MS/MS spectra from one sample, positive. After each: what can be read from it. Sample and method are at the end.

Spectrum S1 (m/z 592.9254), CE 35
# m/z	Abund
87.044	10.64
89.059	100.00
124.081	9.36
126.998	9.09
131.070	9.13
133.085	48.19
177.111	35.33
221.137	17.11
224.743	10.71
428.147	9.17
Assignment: Formula: undetermined. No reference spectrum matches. The spectrum may be mixed. Retention 2.0 min.

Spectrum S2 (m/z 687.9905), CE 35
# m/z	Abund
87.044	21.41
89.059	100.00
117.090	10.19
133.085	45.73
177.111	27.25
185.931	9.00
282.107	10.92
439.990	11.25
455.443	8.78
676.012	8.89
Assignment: Formula: undetermined. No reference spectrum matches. Retention 2.1 min.

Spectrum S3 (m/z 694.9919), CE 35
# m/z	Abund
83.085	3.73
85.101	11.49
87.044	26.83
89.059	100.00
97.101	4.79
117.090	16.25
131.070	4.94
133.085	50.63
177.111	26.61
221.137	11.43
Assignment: Formula: undetermined. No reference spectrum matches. Retention 2.0 min.

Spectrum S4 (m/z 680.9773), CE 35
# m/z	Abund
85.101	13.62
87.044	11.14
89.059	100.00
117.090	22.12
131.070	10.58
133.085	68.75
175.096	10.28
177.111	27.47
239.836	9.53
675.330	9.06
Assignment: Formula: undetermined. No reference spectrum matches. Retention 2.1 min.

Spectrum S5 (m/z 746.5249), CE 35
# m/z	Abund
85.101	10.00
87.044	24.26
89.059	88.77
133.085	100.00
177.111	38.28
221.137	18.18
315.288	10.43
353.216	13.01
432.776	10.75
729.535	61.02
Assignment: [M+NH4]+ of C36H72O14; a weak lead is CCCCCCCCCCCC(=O)OCCOCCOCCOCCOCCOCCOCCOCCOCCOCCOCCOCCO or something close to it. This scan alone may not settle the call. Retention 1.9 min.
Peaks:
  85.101: C6H13+
  87.044: C4H7O2+
  89.059: C4H9O2+
  133.085: C6H13O3+
  177.111: C8H17O4+
  221.137: C10H21O5+
  315.288: C19H39O3+
  353.216: C16H33O8+
Possible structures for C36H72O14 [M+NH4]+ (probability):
  CCCCCCCCCCCC(=O)OCCOCCOCCOCCOCCOCCOCCOCCOCCOCCOCCOCCO: 0.59
  none of these: 0.41

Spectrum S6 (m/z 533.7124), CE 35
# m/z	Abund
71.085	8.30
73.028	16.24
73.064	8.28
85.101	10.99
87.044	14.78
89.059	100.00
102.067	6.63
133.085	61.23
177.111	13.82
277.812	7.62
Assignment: Formula: undetermined. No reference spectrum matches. Retention 2.0 min.

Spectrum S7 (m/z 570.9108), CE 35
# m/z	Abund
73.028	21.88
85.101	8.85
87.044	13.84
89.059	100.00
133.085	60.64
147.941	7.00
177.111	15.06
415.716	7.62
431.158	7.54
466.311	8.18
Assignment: Formula: undetermined. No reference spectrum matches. The spectrum may be mixed. Retention 2.0 min.

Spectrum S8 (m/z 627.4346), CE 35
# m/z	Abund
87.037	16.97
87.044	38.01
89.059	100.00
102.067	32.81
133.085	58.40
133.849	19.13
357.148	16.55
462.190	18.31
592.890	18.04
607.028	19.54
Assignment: Tentative composition C37H59N2O6+. Retention 2.0 min.
Peaks:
  87.044: C4H7O2+

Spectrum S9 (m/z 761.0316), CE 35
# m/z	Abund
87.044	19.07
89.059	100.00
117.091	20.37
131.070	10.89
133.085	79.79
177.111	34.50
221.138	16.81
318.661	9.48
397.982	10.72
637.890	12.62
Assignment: Formula: undetermined. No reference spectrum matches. The spectrum may be mixed. Retention 2.1 min.

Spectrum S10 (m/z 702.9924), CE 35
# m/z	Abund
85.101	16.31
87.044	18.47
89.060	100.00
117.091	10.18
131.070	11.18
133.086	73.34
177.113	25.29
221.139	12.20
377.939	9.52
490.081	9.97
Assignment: Formula: undetermined. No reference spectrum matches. The spectrum may be mixed. Retention 2.1 min.

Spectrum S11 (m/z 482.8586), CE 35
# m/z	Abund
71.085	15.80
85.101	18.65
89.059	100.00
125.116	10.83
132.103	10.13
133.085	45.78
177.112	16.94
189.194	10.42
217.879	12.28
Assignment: Formula: undetermined. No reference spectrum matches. The spectrum may be mixed. Retention 1.9 min.

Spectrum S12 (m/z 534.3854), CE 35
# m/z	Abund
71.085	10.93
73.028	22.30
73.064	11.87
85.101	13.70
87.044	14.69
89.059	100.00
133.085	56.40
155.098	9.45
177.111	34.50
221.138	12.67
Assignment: Formula: undetermined. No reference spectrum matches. The spectrum may be mixed. Retention 1.9 min.

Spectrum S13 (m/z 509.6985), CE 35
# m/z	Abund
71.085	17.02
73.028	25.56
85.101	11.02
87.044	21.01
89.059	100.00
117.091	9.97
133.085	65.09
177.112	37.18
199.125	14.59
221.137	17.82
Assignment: Formula: undetermined. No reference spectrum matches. The spectrum may be mixed. Retention 1.9 min.

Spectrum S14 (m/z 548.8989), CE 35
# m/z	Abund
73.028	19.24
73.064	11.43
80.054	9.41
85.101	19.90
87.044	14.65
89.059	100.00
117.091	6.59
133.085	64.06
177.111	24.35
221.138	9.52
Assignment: Formula: undetermined. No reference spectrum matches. Retention 1.9 min.

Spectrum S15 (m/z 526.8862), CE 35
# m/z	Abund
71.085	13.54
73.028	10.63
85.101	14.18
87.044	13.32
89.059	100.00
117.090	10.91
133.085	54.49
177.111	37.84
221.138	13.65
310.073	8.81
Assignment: Formula: undetermined. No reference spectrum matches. The spectrum may be mixed. Retention 1.9 min.

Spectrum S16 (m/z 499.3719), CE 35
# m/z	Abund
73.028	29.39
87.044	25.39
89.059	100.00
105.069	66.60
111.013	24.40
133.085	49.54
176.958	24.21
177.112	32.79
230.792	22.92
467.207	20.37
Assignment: Formula candidates: C27H51N2O6+ (score 0.29, explains 60%). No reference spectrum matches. Retention 2.0 min.

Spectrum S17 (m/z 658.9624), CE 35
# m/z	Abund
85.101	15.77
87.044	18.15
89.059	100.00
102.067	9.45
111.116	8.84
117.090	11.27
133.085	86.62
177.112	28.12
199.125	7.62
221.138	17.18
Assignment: Formula: undetermined. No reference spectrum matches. The spectrum may be mixed. Retention 2.0 min.

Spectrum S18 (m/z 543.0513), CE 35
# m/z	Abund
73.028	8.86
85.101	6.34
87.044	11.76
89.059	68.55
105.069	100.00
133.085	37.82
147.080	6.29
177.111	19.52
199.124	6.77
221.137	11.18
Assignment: Formula candidates: C22H20ClO14+ (score 0.12, explains 84%). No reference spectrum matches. Retention 2.0 min.

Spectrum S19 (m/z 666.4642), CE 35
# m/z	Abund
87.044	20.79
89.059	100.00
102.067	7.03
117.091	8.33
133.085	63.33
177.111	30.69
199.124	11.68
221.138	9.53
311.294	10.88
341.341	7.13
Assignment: Formula: undetermined. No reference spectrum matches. Retention 2.0 min.

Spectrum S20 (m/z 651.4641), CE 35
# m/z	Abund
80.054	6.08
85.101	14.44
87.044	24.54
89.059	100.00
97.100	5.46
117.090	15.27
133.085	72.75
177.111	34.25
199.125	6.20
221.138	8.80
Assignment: Formula: undetermined. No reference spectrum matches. The spectrum may be mixed. Retention 2.0 min.

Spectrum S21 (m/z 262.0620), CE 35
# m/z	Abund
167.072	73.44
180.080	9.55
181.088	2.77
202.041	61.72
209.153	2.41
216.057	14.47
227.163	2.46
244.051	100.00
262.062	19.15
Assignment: Likely 3-(4-chlorophenyl)-3-pyridin-2-ylpropanoic acid, O=C(O)CC(c1ccc(Cl)cc1)c1ccccn1 (C14H12ClNO2, [M+H]+). Retention 2.0 min.
Peaks:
  167.072: C12H9N+•
  180.080: C13H10N+ (CH3ClO2 lost)
  202.041: C12H9ClN+ (C2H4O2 lost)
  216.057: C13H11ClN+ (CH2O2 lost)
  244.051: C14H11ClNO+ (H2O lost)
  262.062: precursor
Possible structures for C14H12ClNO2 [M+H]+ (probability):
  3-(4-chlorophenyl)-3-pyridin-2-ylpropanoic acid, O=C(O)CC(c1ccc(Cl)cc1)c1ccccn1: 0.79
  none of these: 0.21

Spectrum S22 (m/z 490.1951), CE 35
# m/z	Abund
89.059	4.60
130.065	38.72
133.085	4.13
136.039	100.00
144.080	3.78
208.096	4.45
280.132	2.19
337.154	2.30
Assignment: Formula candidates: C23H34NNaO7P+ (score 0.32, explains 87%). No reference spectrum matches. Retention 2.0 min.

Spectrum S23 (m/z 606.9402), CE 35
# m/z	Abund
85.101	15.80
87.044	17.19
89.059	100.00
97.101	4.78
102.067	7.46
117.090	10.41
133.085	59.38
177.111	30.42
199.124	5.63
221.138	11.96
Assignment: Formula: undetermined. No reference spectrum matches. The spectrum may be mixed. Retention 2.0 min.

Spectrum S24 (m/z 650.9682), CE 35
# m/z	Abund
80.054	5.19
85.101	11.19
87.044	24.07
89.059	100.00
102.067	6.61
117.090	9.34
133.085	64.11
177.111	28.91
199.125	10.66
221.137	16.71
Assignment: Formula: undetermined. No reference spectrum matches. Retention 2.0 min.

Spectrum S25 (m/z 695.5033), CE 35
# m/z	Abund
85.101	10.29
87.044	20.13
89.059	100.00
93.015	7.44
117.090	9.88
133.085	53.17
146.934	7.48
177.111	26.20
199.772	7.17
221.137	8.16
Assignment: Tentative composition C35H71N2O11+. This ion alone may not settle the call. Retention 2.1 min.
Peaks:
  85.101: C6H13+
  87.044: C4H7O2+
  89.059: C4H9O2+
  117.090: C6H13O2+
  133.085: C6H13O3+
  177.111: C8H17O4+
  221.137: C10H21O5+

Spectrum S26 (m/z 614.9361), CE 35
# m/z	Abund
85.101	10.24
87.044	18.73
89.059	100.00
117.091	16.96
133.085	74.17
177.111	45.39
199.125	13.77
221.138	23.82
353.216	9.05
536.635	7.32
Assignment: Formula: undetermined. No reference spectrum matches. The spectrum may be mixed. Retention 2.0 min.

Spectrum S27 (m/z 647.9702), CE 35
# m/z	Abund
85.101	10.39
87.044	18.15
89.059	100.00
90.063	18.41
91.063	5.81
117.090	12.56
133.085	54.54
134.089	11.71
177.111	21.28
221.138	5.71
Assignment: Formula: undetermined. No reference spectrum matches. The spectrum may be mixed. Retention 2.0 min.

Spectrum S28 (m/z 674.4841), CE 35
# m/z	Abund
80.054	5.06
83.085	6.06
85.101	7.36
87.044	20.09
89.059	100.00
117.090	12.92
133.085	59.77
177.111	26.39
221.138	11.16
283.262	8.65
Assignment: Formula candidates: C36H68NO10+ (score 0.14, explains 88%). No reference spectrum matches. Retention 2.0 min.

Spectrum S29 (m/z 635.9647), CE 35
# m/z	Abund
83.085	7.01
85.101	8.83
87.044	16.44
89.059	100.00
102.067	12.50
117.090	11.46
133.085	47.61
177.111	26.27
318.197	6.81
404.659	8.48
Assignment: Formula: undetermined. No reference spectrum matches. Retention 2.0 min.

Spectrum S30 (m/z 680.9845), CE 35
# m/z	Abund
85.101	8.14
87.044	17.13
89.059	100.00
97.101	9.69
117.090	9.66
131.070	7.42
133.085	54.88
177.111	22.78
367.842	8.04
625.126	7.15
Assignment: Formula: undetermined. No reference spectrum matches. The spectrum may be mixed. Retention 2.0 min.

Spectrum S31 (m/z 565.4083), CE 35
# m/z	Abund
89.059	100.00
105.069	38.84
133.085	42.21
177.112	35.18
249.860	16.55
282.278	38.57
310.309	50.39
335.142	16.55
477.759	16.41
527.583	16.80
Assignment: Likely multiply charged ion. This ion alone may not settle the call. Retention 2.1 min.

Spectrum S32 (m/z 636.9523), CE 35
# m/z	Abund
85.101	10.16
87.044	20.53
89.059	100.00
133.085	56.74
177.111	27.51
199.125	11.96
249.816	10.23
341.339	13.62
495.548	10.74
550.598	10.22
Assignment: Formula: undetermined. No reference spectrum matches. The spectrum may be mixed. Retention 2.0 min.

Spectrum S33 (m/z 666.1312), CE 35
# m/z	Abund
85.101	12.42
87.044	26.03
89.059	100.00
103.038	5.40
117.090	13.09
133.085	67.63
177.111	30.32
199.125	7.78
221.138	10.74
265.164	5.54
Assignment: Formula candidates: C19H33NNaO23+ (score 0.29, explains 82%). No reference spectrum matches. Retention 2.0 min.

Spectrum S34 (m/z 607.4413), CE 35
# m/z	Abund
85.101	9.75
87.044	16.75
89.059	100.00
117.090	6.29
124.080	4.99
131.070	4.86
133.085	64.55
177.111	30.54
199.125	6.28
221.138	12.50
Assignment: Formula candidates: C32H63O10+ (score 0.20, explains 78%). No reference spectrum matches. Retention 2.0 min.

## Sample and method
Organism or sample type: Homo sapiens
Instrument: Obitrap ID-X Tribrid
Method: HILIC, positive ESI, metabolomics
Time: 219 days post-mortem
Clinical group: deceased body donor
Material: tibial bone
Decomposition stage: Skeletonised
Data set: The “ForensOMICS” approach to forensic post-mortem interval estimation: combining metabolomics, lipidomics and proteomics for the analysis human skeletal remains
